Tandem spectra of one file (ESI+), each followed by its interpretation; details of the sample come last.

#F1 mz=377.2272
200.1288 100 C10H18NO3+
164.1071 31 C10H14NO+
182.1175 31 C10H16NO2+
120.0811 24 C8H10N+
323.1960 23 C17H27N2O4+
218.1379 17 C10H20NO4+
303.1391 15
166.1237 14
201.1308 14
96.0445 14 C5H6NO+
ID: Likely formula C17H32N2O7 ([M+H]+, ion C17H33N2O7+). (p = 0.76). Elutes at 3.4 min.

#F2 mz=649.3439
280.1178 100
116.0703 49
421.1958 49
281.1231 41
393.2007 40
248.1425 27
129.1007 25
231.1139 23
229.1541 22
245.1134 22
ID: Low-mass fragments fit 116.0703 C5H10NO2+. Elutes at 4.2 min.

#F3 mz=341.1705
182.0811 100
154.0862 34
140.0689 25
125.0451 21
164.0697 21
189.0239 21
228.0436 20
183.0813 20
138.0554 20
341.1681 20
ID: Tentative composition C16H25N2O6+. Elutes at 3.9 min.

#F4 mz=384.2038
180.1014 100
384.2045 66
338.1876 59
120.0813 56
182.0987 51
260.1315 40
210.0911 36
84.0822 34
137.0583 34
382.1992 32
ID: Low-mass fragments fit 120.0813 C8H10N+. Possible markers: 120.0813 (phenylalanine immonium). Elutes at 3.6 min.

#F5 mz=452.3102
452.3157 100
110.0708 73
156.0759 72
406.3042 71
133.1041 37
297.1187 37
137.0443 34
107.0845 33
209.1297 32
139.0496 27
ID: Mass differences fit CH2O2 to 406.3042. Low-mass fragments fit 156.0759 C6H10N3O2+, 139.0496 C6H7N2O2+, 110.0708 C5H8N3+. Possible markers: 110.0708 (histidine immonium). Ranked ion formulas (unconfirmed): C24H42N3O5+, score 0.12. Elutes at 4.3 min.

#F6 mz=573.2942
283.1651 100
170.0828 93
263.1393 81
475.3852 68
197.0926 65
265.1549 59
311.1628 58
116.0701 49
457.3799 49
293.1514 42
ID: Low-mass fragments fit 116.0701 C5H10NO2+. Elutes at 4.3 min.

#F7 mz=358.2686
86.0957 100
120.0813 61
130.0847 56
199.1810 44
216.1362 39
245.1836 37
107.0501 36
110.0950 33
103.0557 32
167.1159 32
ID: Tentative composition C18H36N3O4+. This scan alone may not settle the call. Some main peaks are unassigned, so the spectrum may be mixed. Elutes at 3.5 min.

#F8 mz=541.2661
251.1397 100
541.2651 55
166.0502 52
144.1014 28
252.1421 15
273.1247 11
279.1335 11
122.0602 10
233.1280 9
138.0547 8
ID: Low-mass fragments fit 138.0547 C7H8NO2+, 122.0602 C7H8NO+. Elutes at 3.7 min.

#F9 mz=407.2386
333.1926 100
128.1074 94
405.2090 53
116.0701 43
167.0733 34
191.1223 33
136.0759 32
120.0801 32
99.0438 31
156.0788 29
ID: Low-mass fragments fit 136.0759 C8H10NO+, 128.1074 C7H14NO+, 120.0801 C8H10N+, 116.0701 C5H10NO2+. Possible markers: 136.0759 (tyrosine immonium), 120.0801 (phenylalanine immonium). Elutes at 3.5 min.

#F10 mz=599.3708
263.1411 100 C11H23N2O3S+
313.1762 66 C15H25N2O5+
501.4041 66 C31H53N2O3+
519.4133 61 C31H55N2O4+
199.1793 48 C11H23N2O+
341.1776 45 C18H29O4S+
227.0998 43
264.1377 40 C18H18NO+
227.1725 39
295.1654 36 C15H23N2O4+
ID: Tentative composition C31H55N2O7S+. This scan alone may not settle the call. (p = 0.71). Elutes at 4.4 min.

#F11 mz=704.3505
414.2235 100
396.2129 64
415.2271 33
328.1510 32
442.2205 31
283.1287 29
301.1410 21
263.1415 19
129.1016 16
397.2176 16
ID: Unknown. Elutes at 4.2 min.

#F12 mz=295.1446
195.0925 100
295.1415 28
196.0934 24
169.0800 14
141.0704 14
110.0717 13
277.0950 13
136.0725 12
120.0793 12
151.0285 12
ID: Tentative composition C18H19N2O2+. This ion alone may not settle the call. Elutes at 3.3 min.

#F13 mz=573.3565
475.3902 100 C29H51N2O3+
439.3663 57
457.3794 53 C26H53N2O2S+
476.3902 49
458.3810 29
493.4006 22 C29H53N2O4+
440.3716 21
177.0538 21 C10H9O3+
86.0954 20 C5H12N+
283.1724 15 C16H27O2S+
ID: Likely formula C29H52N2O7S ([M+H]+, ion C29H53N2O7S+). This scan alone may not settle the call. (p = 0.90). Elutes at 4.3 min.
Candidates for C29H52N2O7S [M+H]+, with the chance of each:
- CC(CCC(=O)NCCCCCN)C1CCC2C3C(O)CC4CC(OS(=O)(=O)O)CCC4(C)C3CC(O)C12C (in silico) 0.15
- something else 0.85

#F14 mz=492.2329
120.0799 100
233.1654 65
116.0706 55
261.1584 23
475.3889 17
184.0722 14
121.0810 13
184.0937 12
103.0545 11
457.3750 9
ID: Low-mass fragments fit 120.0799 C8H10N+, 116.0706 C5H10NO2+, 103.0545 C8H7+. Possible markers: 120.0799 (phenylalanine immonium). Elutes at 4.2 min.

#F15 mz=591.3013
188.0916 100 C8H14NO4+
301.1754 91 C14H25N2O5+
120.0798 35 C8H10N+
263.1375 27 C14H19N2O3+
329.1716 26 C15H25N2O6+
116.0694 23
215.1022 20 C9H15N2O4+
189.0939 16
298.1171 14 C16H16N3O3+
222.1098 13
ID: Likely formula C29H42N4O9 ([M+H]+, ion C29H43N4O9+). (p = 0.84). Elutes at 4.0 min.

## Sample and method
Source: Mus musculus
Acquired on: maXis
Sample: time: day of treatment: d2; treatment: HMO in drinking water; material: feces; treatment stage: Treatment; method: C18 reverse phase, positive ESI LC-MS/MS
